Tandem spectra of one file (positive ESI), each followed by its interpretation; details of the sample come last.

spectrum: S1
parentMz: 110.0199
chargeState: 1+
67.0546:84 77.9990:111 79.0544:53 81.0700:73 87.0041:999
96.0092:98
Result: Unknown. tR 359 s.

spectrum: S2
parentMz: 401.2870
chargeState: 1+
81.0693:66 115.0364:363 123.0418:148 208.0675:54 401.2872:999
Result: Likely formula C20H42O6 ([M+Na]+, ion C20H42NaO6+). This scan alone may not settle the call. tR 362 s.
Assigned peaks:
81.0693 C6H9+
115.0364 C3H8NaO3+
401.2872 C20H42NaO6+ (precursor)

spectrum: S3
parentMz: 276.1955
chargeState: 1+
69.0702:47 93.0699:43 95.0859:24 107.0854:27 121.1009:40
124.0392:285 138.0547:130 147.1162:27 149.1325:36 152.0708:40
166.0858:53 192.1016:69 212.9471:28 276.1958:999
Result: Likely formula C17H25NO2 ([M+H]+, ion C17H26NO2+). tR 363 s.
Assigned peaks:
69.0702 C5H9+
93.0699 C7H9+
95.0859 C7H11+
107.0854 C8H11+
121.1009 C9H13+
124.0392 C6H6NO2+
138.0547 C7H8NO2+
147.1162 C11H15+
149.1325 C11H17+
152.0708 C8H10NO2+
166.0858 C9H12NO2+
192.1016 C11H14NO2+ (C6H12 lost)
276.1958 C17H26NO2+ (precursor)
Structure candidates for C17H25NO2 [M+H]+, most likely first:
CCC1Oc2cc[nH]c(=O)c2C2C(C)CC(C)CC12C (0.20)
CC1CC(C)C2c3c(ccn(O)c3=O)CC(C)C2(C)C1 (0.09)
other (0.71)

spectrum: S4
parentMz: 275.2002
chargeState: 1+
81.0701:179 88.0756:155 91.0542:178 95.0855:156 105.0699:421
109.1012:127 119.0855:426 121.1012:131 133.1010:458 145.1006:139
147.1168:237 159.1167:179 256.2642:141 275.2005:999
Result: Low-mass fragments fit 159.1167 C12H15+, 147.1168 C11H15+, 133.1010 C10H13+, 121.1012 C9H13+, 119.0855 C9H11+, 109.1012 C8H13+, 105.0699 C8H9+, 95.0855 C7H11+, 91.0542 C7H7+, 81.0701 C6H9+. Possible markers: 91.0542 (benzyl or tropylium). tR 367 s.

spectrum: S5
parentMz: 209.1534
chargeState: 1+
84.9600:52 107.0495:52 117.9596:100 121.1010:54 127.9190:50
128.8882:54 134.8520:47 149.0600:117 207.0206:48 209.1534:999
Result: Composition C13H21O2+; not identified further. This scan alone may not settle the call. tR 370 s.

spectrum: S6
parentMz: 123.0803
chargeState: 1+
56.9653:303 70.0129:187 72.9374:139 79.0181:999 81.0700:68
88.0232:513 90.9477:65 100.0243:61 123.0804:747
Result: Likely formula C8H10O ([M+H]+, ion C8H11O+). tR 374 s.

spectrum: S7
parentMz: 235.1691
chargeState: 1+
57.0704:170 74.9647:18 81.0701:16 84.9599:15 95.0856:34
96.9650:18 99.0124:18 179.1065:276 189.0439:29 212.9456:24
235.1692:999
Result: [M+H]+ of C15H22O2, probably 3,5-Ditert-butyl-4-hydroxybenzaldehyde, CC(C)(C)c1cc(C=O)cc(C(C)(C)C)c1O. tR 374 s.
Assigned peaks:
57.0704 C4H9+ (piece *C(C)(C)C)
81.0701 C6H9+
95.0856 C7H11+
179.1065 C11H15O2+ (piece *c1cc(C=O)cc(C(C)(C)C)c1O)
235.1692 C15H23O2+ (precursor)
Structure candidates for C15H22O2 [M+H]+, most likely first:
3,5-Ditert-butyl-4-hydroxybenzaldehyde, CC(C)(C)c1cc(C=O)cc(C(C)(C)C)c1O (0.85)
3,5-Di-tert-butylsalicylaldehyde, CC(C)(C)c1cc(C=O)c(O)c(C(C)(C)C)c1 (0.06)
other (0.09)

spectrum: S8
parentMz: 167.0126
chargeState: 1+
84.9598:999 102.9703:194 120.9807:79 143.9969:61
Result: Likely inorganic or metal-containing ion. tR 375 s.

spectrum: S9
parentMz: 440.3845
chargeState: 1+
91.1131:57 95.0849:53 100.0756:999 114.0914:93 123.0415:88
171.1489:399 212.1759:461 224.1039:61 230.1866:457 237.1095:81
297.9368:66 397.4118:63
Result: Ion formula probably C25H50N3O3+. tR 375 s.
Assigned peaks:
95.0849 C7H11+
100.0756 C5H10NO+
114.0914 C6H12NO+
171.1489 C9H19N2O+
212.1759 C11H22N3O+
230.1866 C11H24N3O2+

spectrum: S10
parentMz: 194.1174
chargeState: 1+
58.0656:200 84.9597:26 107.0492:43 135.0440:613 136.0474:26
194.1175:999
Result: [M]+ of C11H16NO2; best candidate, uncertain: (4-carboxyphenyl)methyl-trimethylazanium, C[N+](C)(C)Cc1ccc(C(=O)O)cc1. tR 376 s.
Assigned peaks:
58.0656 C3H8N+
107.0492 C7H7O+ (C4H9NO lost)
135.0440 C8H7O2+ (C3H9N lost)
194.1175 C11H16NO2+ (precursor)
Structure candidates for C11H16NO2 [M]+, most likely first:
(4-carboxyphenyl)methyl-trimethylazanium, C[N+](C)(C)Cc1ccc(C(=O)O)cc1 (0.57)
(3-carboxyphenyl)methyl-trimethylazanium, C[N+](C)(C)Cc1cccc(C(=O)O)c1 (0.06)
other (0.37)

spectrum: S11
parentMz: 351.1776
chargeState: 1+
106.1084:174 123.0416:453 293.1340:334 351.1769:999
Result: Ion formula probably C17H28NaO6+. This scan alone may not settle the call. tR 377 s.

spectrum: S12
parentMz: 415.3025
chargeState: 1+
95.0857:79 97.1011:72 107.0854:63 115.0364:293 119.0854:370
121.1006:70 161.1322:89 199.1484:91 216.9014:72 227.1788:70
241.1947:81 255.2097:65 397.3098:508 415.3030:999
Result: Low-mass fragments fit 161.1322 C12H17+, 119.0854 C9H11+, 107.0854 C8H11+, 97.1011 C7H13+, 95.0857 C7H11+. tR 382 s.

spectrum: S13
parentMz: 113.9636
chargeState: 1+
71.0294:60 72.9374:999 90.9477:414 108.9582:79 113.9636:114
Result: Probably not a sample metabolite as such: iron adduct ion, FeC2H4NO+. tR 382 s.

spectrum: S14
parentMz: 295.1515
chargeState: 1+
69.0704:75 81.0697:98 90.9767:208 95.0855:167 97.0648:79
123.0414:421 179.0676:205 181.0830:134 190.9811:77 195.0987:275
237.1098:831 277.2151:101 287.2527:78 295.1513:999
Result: Likely formula C14H24O5 ([M+Na]+, ion C14H24NaO5+). tR 383 s.
Assigned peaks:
69.0704 C5H9+
81.0697 C6H9+
95.0855 C7H11+
97.0648 C6H9O+
123.0414 C5H8NaO2+
179.0676 C8H12NaO3+
181.0830 C8H14NaO3+
195.0987 C9H16NaO3+
237.1098 C11H18NaO4+ (C3H6O lost)
295.1513 C14H24NaO5+ (precursor)
Structure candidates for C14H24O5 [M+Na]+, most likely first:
CC(CC1COC(C)(C)O1)C1OC(C)(C)OC1C=O (0.10)
CC=CC1OC(C)(C)OC1C(O)C1COC(C)(C)O1 (0.05)
other (0.85)

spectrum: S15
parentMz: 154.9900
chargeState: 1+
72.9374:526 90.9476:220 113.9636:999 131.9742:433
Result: Likely inorganic or metal-containing ion. tR 383 s.

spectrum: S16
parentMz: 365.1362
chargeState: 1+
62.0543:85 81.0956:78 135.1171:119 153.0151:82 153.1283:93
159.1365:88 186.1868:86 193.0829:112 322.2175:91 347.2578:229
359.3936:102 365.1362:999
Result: Ion formula probably C20H22NaO5+. This scan alone may not settle the call. tR 387 s.

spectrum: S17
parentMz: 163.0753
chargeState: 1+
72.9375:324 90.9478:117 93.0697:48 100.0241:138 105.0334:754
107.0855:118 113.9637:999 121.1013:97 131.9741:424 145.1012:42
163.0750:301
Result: Composition C10H11O2+; not identified further. Much of the strong signal is not assigned to this ion. tR 388 s.

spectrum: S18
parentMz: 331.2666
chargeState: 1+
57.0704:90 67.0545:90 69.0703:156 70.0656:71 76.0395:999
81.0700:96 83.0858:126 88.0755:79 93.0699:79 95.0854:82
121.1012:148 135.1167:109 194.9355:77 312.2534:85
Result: Low-mass fragments fit 121.1012 C9H13+, 95.0854 C7H11+, 93.0699 C7H9+, 88.0755 C4H10NO+, 83.0858 C6H11+, 81.0700 C6H9+, 76.0395 C2H6NO2+, 70.0656 C4H8N+, 69.0703 C5H9+, 67.0545 C5H7+, 57.0704 C4H9+. tR 388 s.

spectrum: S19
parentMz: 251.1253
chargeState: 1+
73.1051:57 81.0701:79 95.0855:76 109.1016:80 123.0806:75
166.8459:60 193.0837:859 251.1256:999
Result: Likely formula C12H20O4 ([M+Na]+, ion C12H20NaO4+). tR 402 s.
Assigned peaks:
81.0701 C6H9+
95.0855 C7H11+
109.1016 C8H13+
123.0806 C8H11O+
193.0837 C9H14NaO3+ (C3H6O lost)
251.1256 C12H20NaO4+ (precursor)

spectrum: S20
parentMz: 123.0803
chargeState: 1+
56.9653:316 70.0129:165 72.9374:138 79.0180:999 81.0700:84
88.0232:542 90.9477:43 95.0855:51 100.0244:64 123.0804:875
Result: Likely formula C8H10O ([M+H]+, ion C8H11O+). tR 405 s.

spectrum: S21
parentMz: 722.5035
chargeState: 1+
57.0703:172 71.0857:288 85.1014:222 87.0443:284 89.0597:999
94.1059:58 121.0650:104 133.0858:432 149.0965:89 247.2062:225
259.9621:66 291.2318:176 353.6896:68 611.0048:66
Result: [M+NH4]+ of C37H68O12; a weak lead is CCCCCCCCCc1ccc(OCCOCCOCCOCCOCCOCCOCCOCCOCCOCCOCCO)cc1 or something close to it. Likely class: Phenol ethers. tR 406 s.
Assigned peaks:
57.0703 C4H9+
71.0857 C5H11+
85.1014 C6H13+
87.0443 C4H7O2+
89.0597 C4H9O2+
121.0650 C8H9O+
133.0858 C6H13O3+
149.0965 C10H13O+
247.2062 C17H27O+
291.2318 C19H31O2+
Structure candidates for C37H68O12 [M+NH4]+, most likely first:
CCCCCCCCCc1ccc(OCCOCCOCCOCCOCCOCCOCCOCCOCCOCCOCCO)cc1 (0.37)
CCCCCCC(C)(C)c1ccc(OCCOCCOCCOCCOCCOCCOCCOCCOCCOCCOCCO)cc1 (0.11)
CCC(C)CCC(CC)c1ccc(OCCOCCOCCOCCOCCOCCOCCOCCOCCOCCOCCO)cc1 (0.06)
other (0.46)

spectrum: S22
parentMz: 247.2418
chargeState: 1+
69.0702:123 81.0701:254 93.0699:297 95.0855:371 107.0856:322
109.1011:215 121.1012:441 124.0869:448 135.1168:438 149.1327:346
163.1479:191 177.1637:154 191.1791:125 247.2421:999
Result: Composition C18H31+; not identified further. tR 407 s.
Assigned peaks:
69.0702 C5H9+
81.0701 C6H9+
93.0699 C7H9+
95.0855 C7H11+
107.0856 C8H11+
109.1011 C8H13+
121.1012 C9H13+
135.1168 C10H15+
149.1327 C11H17+ (C7H14 lost)
163.1479 C12H19+ (C6H12 lost)
177.1637 C13H21+ (C5H10 lost)
191.1791 C14H23+ (C4H8 lost)
247.2421 C18H31+ (precursor)

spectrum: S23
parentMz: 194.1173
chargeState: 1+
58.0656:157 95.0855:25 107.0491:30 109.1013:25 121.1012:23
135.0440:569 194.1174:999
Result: [M]+ of C11H16NO2; best candidate, uncertain: (4-carboxyphenyl)methyl-trimethylazanium, C[N+](C)(C)Cc1ccc(C(=O)O)cc1. tR 408 s.
Assigned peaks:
58.0656 C3H8N+
95.0855 C7H11+ (C4H5NO2 lost)
107.0491 C7H7O+ (C4H9NO lost)
109.1013 C8H13+ (C3H3NO2 lost)
121.1012 C9H13+ (C2H3NO2 lost)
135.0440 C8H7O2+ (C3H9N lost)
194.1174 C11H16NO2+ (precursor)
Structure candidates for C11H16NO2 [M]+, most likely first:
(4-carboxyphenyl)methyl-trimethylazanium, C[N+](C)(C)Cc1ccc(C(=O)O)cc1 (0.56)
(3-carboxyphenyl)methyl-trimethylazanium, C[N+](C)(C)Cc1cccc(C(=O)O)c1 (0.06)
other (0.38)

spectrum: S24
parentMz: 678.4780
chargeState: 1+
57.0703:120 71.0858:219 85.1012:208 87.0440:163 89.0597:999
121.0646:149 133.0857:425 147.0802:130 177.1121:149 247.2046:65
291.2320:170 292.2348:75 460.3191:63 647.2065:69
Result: [M+NH4]+ of C35H64O11; a weak lead is CC(C)CCCCCCc1ccc(OCCOCCOCCOCCOCCOCCOCCOCCOCCOCCO)cc1 or something close to it. Likely class: Phenol ethers. tR 408 s.
Assigned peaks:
57.0703 C4H9+
71.0858 C5H11+
85.1012 C6H13+
87.0440 C4H7O2+
89.0597 C4H9O2+
121.0646 C8H9O+
133.0857 C6H13O3+
147.0802 C10H11O+
177.1121 C8H17O4+
291.2320 C19H31O2+
Structure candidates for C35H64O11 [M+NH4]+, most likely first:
CCCCCCCCCc1ccc(OCCOCCOCCOCCOCCOCCOCCOCCOCCOCCO)cc1 (0.29)
CCCCCCC(C)(C)c1ccc(OCCOCCOCCOCCOCCOCCOCCOCCOCCOCCO)cc1 (0.14)
CC(C)C(C)CC(C)(C)c1ccc(OCCOCCOCCOCCOCCOCCOCCOCCOCCOCCO)cc1 (0.06)
CC(C)CCCCCCc1ccc(OCCOCCOCCOCCOCCOCCOCCOCCOCCOCCO)cc1 (0.03)
other (0.48)

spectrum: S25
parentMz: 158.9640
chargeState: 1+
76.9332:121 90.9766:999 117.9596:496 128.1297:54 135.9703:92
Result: Likely inorganic or metal-containing ion. tR 413 s.

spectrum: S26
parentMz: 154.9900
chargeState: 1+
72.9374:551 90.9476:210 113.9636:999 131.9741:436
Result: Likely inorganic or metal-containing ion. tR 414 s.

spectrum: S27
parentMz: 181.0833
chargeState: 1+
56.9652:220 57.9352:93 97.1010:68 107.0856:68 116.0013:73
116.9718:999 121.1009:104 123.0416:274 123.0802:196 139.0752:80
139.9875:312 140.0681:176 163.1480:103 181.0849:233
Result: Ion formula probably C8H14NaO3+. May be an in-source fragment. Much of the strong signal is not assigned to this ion. tR 417 s.

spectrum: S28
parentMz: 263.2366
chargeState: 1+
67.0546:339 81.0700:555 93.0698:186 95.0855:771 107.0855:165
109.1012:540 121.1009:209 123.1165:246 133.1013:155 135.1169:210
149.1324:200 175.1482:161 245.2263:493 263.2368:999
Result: Composition C18H31O+; not identified further. Likely class: Fatty Acyls. tR 418 s.
Assigned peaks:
67.0546 C5H7+
81.0700 C6H9+
93.0698 C7H9+
95.0855 C7H11+
107.0855 C8H11+
109.1012 C8H13+
121.1009 C9H13+
123.1165 C9H15+
133.1013 C10H13+
135.1169 C10H15+
149.1324 C11H17+
175.1482 C13H19+ (C5H12O lost)
245.2263 C18H29+ (H2O lost)
263.2368 C18H31O+ (precursor)

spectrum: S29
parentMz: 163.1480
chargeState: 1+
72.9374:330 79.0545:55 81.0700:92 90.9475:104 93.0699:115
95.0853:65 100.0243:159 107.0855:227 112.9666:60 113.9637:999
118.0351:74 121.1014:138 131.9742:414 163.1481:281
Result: Composition C12H19+; not identified further. This scan alone may not settle the call. Much of the strong signal is not assigned to this ion. tR 420 s.

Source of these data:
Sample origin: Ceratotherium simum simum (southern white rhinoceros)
Mass spectrometer: Q Exactive
Study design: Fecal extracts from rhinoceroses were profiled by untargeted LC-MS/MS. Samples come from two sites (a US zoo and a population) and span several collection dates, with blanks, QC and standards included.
Health: healthy
Latitude and longitude as deposited: 32.88 N, 117.23 W
Extract: methanol-water (1:1)
Setting: zoo
Material: feces
Method: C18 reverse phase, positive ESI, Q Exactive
Sex: female
Study: SD Zoo - Rhino fecal samples 2019
MassIVE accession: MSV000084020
